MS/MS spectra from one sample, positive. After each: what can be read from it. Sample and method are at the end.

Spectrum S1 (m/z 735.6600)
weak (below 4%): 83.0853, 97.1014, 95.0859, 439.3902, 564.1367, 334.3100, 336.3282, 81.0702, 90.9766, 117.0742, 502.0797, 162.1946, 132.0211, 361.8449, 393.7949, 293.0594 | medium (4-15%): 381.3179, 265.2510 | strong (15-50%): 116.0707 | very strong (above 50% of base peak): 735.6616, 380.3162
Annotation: Tentative formulas, best first: C45H87N2O5+, score 0.18. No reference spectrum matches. Observed at 2.4 min.

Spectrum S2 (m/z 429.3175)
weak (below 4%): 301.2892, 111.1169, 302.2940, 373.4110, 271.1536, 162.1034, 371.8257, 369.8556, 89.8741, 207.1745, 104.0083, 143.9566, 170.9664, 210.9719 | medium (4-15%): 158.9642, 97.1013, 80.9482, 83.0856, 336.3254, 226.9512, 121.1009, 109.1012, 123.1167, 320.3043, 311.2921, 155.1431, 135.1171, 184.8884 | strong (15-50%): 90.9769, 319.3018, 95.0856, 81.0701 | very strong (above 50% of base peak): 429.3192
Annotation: Ion formula C22H46NaO6+; adduct and structure open. Another ion of the same compound would help confirm this. Observed at 2.5 min.

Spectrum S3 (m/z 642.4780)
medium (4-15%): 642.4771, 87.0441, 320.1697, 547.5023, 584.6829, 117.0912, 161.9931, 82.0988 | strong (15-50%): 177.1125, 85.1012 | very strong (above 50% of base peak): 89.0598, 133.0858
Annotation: Likely formula C32H64O11 ([M+NH4]+, ion C32H68NO11+). Estimated probability 0.82. Observed at 2.7 min.
Structure candidates, most likely first: CCCCCCCCCCCCOCCOCCOCCOCCOCCOCCOCCOCCOCCC(=O)OC as [M+NH4]+: 14%; CCCCCCCCCCCCOCCOCCOCCOCCOCCOCCOCCOCCOCCOC(C)=O as [M+NH4]+: 14%; CCCCCCCCCCOCCOCCOCCOCCOCCOCCOCCOCCOCCOCCOCCN as [M+H]+: 6%; CCCCCCCCCCCCCC(=O)OCCOCCOCCOCCOCCOCCOCCOCCOCCO as [M+NH4]+: 4%; none of these: 62%
Assigned peaks: m/z 642.4771 C32H68NO11+ precursor; m/z 320.1697 C14H26NO7+; m/z 177.1125 C8H17O4+; m/z 133.0858 C6H13O3+; m/z 117.0912 C6H13O2+; m/z 89.0598 C4H9O2+; m/z 87.0441 C4H7O2+; m/z 85.1012 C6H13+

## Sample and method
MS platform: Q Exactive
Run type: blank
Title: ONR MouseStudy
